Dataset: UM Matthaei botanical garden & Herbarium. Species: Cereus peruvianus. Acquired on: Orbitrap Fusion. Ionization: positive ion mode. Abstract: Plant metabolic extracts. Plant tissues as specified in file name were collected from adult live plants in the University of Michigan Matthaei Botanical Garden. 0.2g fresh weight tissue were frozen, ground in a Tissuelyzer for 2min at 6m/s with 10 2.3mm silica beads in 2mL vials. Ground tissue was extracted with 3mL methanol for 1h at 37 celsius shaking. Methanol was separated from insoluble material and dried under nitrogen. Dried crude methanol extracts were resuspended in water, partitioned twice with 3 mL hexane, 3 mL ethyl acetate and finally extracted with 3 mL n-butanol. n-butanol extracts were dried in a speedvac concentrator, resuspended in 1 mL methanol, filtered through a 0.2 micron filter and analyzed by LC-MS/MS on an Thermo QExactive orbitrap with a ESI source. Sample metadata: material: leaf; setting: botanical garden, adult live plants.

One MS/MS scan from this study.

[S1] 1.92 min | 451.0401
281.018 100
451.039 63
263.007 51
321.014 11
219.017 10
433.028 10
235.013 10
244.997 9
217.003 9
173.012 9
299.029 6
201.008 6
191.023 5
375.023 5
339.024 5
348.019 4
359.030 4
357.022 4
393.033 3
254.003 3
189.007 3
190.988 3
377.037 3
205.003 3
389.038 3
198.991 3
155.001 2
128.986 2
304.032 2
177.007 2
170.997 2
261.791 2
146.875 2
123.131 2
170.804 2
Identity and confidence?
Likely metal adduct ion. (p = 0.69)
